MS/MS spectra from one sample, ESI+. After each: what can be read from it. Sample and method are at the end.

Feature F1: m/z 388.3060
strong (>30%): 261.2206 [C18H29O+] 81.0698 [C6H9+] 95.0853 [C7H11+] 121.1007 [C9H13+] 93.0697 [C7H9+] 243.2094
medium (5-30%): 163.1478 [C12H19+] 173.1321 [C13H17+] 67.0545 [C5H7+] 79.0542 [C6H7+]
Ion C21H42NO5+, likely [M+NH4]+ of C21H38O5; structure open. Retention time: 356 s.

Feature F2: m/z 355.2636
strong (>30%): 355.2636 [precursor] 294.2423 295.2459 337.2520 [C24H33O+ (H2O lost)]
medium (5-30%): 276.2320 81.0701 [C6H9+] 95.0857 [C7H11+] 213.1644 [C16H21+] 107.0856 [C8H11+] 71.0858 [C5H11+]
Ion C24H35O2+, likely [M+H-2H2O]+ of C24H38O4; structure open. Likely class: Steroids and steroid derivatives. Retention time: 334 s.
Chance of each structure for C24H38O4 [M+H-2H2O]+: 18% Apocholic acid, CC(CCC(=O)O)C1CCC2=C3CCC4CC(O)CCC4(C)C3CC(O)C21C | 10% CC(CCC(=O)O)C1CCC2C3C(O)CC4CCC=CC4(C)C3CC(O)C12C | 7% 3alpha,7beta-Dihydroxy-5beta-chol-22-en-24-oic Acid, CC(C=CC(=O)O)C1CCC2C3C(O)CC4CC(O)CCC4(C)C3CCC12C | 65% not listed

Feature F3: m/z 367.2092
strong (>30%): 367.2088 [precursor]
medium (5-30%): 275.2003 [C18H27O2+ (H5NaO4 lost)] 95.0858 [C7H11+] 71.0856 [C5H11+] 177.1278 [C12H17O+] 93.0700 [C7H9+] 107.0854 [C8H11+] 151.1118 [C10H15O+] 81.0699 [C6H9+] 111.0805 [C7H11O+]
Best ion formula, uncertain: C18H32NaO6+. Another ion of the same compound would help confirm this. Retention time: 279 s.

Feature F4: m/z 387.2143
strong (>30%): 387.2129 [precursor] 259.1305 [C14H20NaO3+]
medium (5-30%): 165.0910 [C10H13O2+] 59.0608 81.0701 [C6H9+] 95.0857 [C7H11+] 107.0851 [C8H11+] 203.1075 [C13H15O2+] 121.1011 [C9H13+] 80.9481
Best ion formula, uncertain: C21H32NaO5+. Retention time: 372 s.

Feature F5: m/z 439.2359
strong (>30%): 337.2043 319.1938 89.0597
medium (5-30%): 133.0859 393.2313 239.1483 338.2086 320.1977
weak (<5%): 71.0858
Mass differences fit CH2O2 to 393.2313. Low-mass fragments fit 133.0859 C6H13O3+, 89.0597 C4H9O2+. Candidate ion formulas, none certain: C20H39O8S+ (85% of fragment height). Retention time: 440 s.

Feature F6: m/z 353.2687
strong (>30%): 261.2209 [C18H29O+ (C3H8O3 lost)] 81.0700 [C6H9+] 95.0854 [C7H11+] 93.0698 [C7H9+] 243.2104 [C18H27+] 107.0855 [C8H11+] 67.0545 [C5H7+] 121.1011 [C9H13+] 135.1167 [C10H15+] 149.1325 [C11H17+]
A weak lead: MG 18:3, C21H36O4, [M+H]+. Retention time: 352 s.

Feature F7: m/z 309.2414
strong (>30%): 277.2156 [C18H29O2+ (CH4O lost)] 151.1116 [C10H15O+] 93.0698 [C7H9+]
medium (5-30%): 81.0699 [C6H9+] 107.0854 [C8H11+] 95.0491 [C6H7O+] 69.0701 [C5H9+] 79.0543 [C6H7+] 67.0545 [C5H7+] 161.1323 [C12H17+]
Likely the lipid FA 18:3;O methyl ester (C19H32O3, [M+H]+). Retention time: 451 s.

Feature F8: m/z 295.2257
strong (>30%): 277.2158 [C18H29O2+ (H2O lost)] 71.0858 [C5H11+] 67.0546 [C5H7+] 99.0804 [C6H11O+] 151.1118 [C10H15O+] 81.0700 [C6H9+] 125.0960 [C8H13O+] 107.0855 [C8H11+] 109.1012 [C8H13+] 95.0855 [C7H11+]
Ion C18H31O3+, likely [M+H]+ of C18H30O3; structure open. Likely class: Fatty Acyls. Retention time: 298 s.

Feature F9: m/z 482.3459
strong (>30%): 126.0218 429.3000 [C27H41O4+ (2 H2O + NH3 lost)] 464.2831 208.0631
medium (5-30%): 201.1640 [C15H21+] 339.2684 [C24H35O+] 161.1329 [C12H17+] 411.2903 [C27H39O3+ (H9NO3 lost)] 95.0856 [C7H11+] 107.0855 [C8H11+]
Ion C27H48NO6+, likely [M+NH4]+ of C27H44O6; structure open. Likely class: Steroids and steroid derivatives. Retention time: 262 s.

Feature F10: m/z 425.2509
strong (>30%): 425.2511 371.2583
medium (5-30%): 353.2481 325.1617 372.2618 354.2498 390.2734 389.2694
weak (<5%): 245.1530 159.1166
Low-mass fragments fit 159.1166 C12H15+. Retention time: 288 s.

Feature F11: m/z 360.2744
strong (>30%): 83.0856 [C6H11+] 95.0856 [C7H11+] 109.1011 [C8H13+] 293.2101 [C18H29O3+ (CH9NO2 lost)] 173.1176 [C9H17O3+] 67.0545 [C5H7+] 125.0960 [C8H13O+] 121.1010 [C9H13+] 133.1011 [C10H13+] 93.0699 [C7H9+]
A weak lead: FA 18:2;O3 methyl ester, C19H34O5, [M+NH4]+. Retention time: 363 s.

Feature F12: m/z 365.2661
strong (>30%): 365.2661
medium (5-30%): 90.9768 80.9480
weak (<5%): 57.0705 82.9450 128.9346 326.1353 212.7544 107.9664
Best ion formula, uncertain: C20H38NaO4+. Another ion of the same compound would help confirm this. Retention time: 456 s.

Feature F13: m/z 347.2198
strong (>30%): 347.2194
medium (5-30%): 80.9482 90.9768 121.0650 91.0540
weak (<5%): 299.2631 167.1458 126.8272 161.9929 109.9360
Low-mass fragments fit 121.0650 C8H9O+, 91.0540 C7H7+. Retention time: 356 s.

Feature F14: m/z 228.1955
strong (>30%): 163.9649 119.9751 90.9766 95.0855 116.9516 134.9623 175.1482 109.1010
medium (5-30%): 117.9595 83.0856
The ion is C13H26NO2+. This scan alone may not settle the call. Much of the strong signal is not assigned to this ion. Retention time: 487 s.

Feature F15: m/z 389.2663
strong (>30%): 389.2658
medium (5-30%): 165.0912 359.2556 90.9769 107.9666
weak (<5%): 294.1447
Mass differences fit CH2O to 359.2556. Low-mass fragments fit 165.0912 C10H13O2+. Retention time: 420 s.

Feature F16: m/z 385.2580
strong (>30%): 293.2104 [C18H29O3+ (C3H8O3 lost)]
medium (5-30%): 367.2475 [C21H35O5+ (H2O lost)] 294.2141 71.0857 [C5H11+] 229.1434 [C12H21O4+] 109.1011 [C8H13+] 67.0546 [C5H7+] 275.1999 [C18H27O2+] 81.0700 [C6H9+] 99.0804 [C6H11O+]
A weak lead: MG 18:3;O2, C21H36O6, [M+H]+. Retention time: 338 s.

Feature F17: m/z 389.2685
strong (>30%): 165.0911 [C10H13O2+] 261.1459
medium (5-30%): 205.1225 [C13H17O2+] 371.2568 [C24H35O3+ (H2O lost)] 81.0701 [C6H9+] 203.1064 [C13H15O2+] 149.0965 [C10H13O+] 177.0911 [C11H13O2+] 69.0701 [C5H9+] 95.0853 [C7H11+]
Ion C24H37O4+, likely [M+H]+ of C24H36O4; structure open. Likely class: Prenol lipids. Retention time: 384 s.
Chance of each structure for C24H36O4 [M+H]+: 15% CC(=CCCC(C)CCCC1(C)CCc2c(C)c(O)c(C)c(C)c2O1)C(=O)O (in silico) | 85% not listed

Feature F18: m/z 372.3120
strong (>30%): 283.2625 [C18H35O2+ (C3H7NO2 lost)] 81.0700 [C6H9+] 135.1167 [C10H15+] 109.1011 [C8H13+] 95.0854 [C7H11+] 107.0854 [C8H11+] 121.1010 [C9H13+] 147.1165 [C11H15+] 215.1794 133.1011 [C10H13+]
Best ion formula, uncertain: C21H42NO4+. This scan alone may not settle the call. Retention time: 398 s.

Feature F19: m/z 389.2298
strong (>30%): 389.2307 [precursor] 165.0908 [C10H13O2+] 261.1461 [C14H22NaO3+]
medium (5-30%): 193.1221 [C12H17O2+] 349.2326 353.2702 303.1902 83.0855 [C6H11+] 149.0957 [C10H13O+] 95.0857 [C7H11+]
Best ion formula, uncertain: C21H34NaO5+. Another ion of the same compound would help confirm this. Retention time: 385 s.

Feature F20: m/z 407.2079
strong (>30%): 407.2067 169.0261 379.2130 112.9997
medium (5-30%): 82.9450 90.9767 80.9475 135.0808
Mass differences fit CO to 379.2130. Low-mass fragments fit 135.0808 C9H11O+. Retention time: 414 s.

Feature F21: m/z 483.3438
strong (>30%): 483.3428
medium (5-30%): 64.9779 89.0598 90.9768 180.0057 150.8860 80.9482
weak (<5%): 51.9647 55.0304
Best ion formula, uncertain: C29H48NaO4+. Another ion of the same compound would help confirm this. Retention time: 495 s.

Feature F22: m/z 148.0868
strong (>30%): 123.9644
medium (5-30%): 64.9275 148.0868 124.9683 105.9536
Best ion formula, uncertain: C8H10N3+. This scan alone may not settle the call. Much of the strong signal is not assigned to this ion. Retention time: 511 s.

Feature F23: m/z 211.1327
strong (>30%): 88.9526 81.0336 [C5H5O+] 80.9480 83.0854 [C6H11+] 193.1217 [C12H17O2+ (H2O lost)] 95.0491 [C6H7O+] 147.9894 157.1010 [C12H13+ (3 H2O lost)] 81.0700 [C6H9+] 83.0492 [C5H7O+]
Ion C12H19O3+, likely [M+H]+ of C12H18O3; structure open. Retention time: 364 s.
Chance of each structure for C12H18O3 [M+H]+: 24% 2-furan-octanoic acid, O=C(O)CCCCCCCc1ccco1 | 76% not listed

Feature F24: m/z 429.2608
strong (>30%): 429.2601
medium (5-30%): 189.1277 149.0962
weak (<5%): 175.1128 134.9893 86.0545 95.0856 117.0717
Low-mass fragments fit 149.0962 C10H13O+, 95.0856 C7H11+. Retention time: 384 s.

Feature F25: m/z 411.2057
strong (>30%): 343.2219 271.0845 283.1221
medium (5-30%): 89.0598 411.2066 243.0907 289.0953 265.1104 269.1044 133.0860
Low-mass fragments fit 133.0860 C6H13O3+, 89.0598 C4H9O2+. Retention time: 396 s.

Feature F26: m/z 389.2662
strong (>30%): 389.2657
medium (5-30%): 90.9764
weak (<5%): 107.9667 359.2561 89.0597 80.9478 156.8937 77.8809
Mass differences fit CH2O to 359.2561. Low-mass fragments fit 89.0597 C4H9O2+. Retention time: 454 s.

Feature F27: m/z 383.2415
strong (>30%): 383.2423 [precursor] 291.1952 [C18H27O3+ (C3H8O3 lost)]
medium (5-30%): 111.0805 [C7H11O+] 365.2836 95.0854 [C7H11+] 119.0855 [C9H11+] 93.0698 [C7H9+] 87.0438 [C4H7O2+] 81.0700 [C6H9+] 137.0957 [C9H13O+]
The ion is C21H35O6+. This scan alone may not settle the call. Retention time: 291 s.

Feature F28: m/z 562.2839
strong (>30%): 75.0265 [C3H7S+] 428.2981 429.3002 482.3466 [C27H48NO6+ (OS2 lost)] 337.2521 [C24H33O+]
medium (5-30%): 92.0528 [C3H10NS+] 446.3083 319.2410 [C24H31+] 174.0945 [C8H16NOS+] 209.1326 [C16H17+]
Ion C27H48NO7S2+, likely [M+H]+ of C27H47NO7S2; structure open. Likely class: Steroids and steroid derivatives. Retention time: 270 s.
Chance of each structure for C27H47NO7S2 [M+H]+: 12% CSCCNC(=O)CCC(C)C1CCC2C3C(O)CC4CC(OS(=O)(=O)O)CCC4(C)C3CC(O)C12C (in silico) | 4% CSCCNC(=O)CCC(C)C1CCC2C3C(OS(=O)(=O)O)CC4CC(O)CCC4(C)C3CC(O)C12C (in silico) | 84% not listed

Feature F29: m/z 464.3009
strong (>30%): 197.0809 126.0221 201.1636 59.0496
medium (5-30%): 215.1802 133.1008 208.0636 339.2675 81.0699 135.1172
Low-mass fragments fit 135.1172 C10H15+, 133.1008 C10H13+, 81.0699 C6H9+, 59.0496 C3H7O+. Retention time: 398 s.

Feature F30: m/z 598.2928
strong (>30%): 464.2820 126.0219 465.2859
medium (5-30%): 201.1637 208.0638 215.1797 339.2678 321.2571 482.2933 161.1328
Tentatively Taurochenodeoxycholic acid 3-sulfate, CC(CCC(=O)NCCS(=O)(=O)O)C1CCC2C3C(O)CC4CC(OS(=O)(=O)O)CCC4(C)C3CCC12C or a related isomer (C26H45NO9S2, [M+NH4]+). The selected precursor is its M+1 isotope peak. Retention time: 264 s.

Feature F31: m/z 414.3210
strong (>30%): 351.2534 [C21H35O4+ (C2H9NO lost)] 179.1429 [C12H19O+] 277.2152 135.1170 [C10H15+]
medium (5-30%): 119.0856 [C9H11+] 121.1010 [C9H13+] 81.0700 [C6H9+] 133.0649 [C9H9O+] 95.0854 [C7H11+] 71.0858 [C5H11+]
Ion C23H44NO5+, likely [M+NH4]+ of C23H40O5; structure open. Retention time: 362 s.

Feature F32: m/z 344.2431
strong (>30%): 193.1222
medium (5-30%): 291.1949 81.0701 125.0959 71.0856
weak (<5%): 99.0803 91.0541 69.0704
Best ion formula, uncertain: C18H34NO5+. Much of the strong signal is not assigned to this ion. Retention time: 357 s.

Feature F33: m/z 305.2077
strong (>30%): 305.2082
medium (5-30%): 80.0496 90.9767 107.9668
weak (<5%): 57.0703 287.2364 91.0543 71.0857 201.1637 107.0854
The ion is C17H30NaO3+. Another ion of the same compound would help confirm this. Retention time: 423 s.

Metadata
Species: Mus musculus
MS platform: Q Exactive
Preparation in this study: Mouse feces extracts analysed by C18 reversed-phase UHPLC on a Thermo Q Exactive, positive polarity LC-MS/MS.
Medium: high-fat diet
Material: feces
Project: SEED - Fpr1
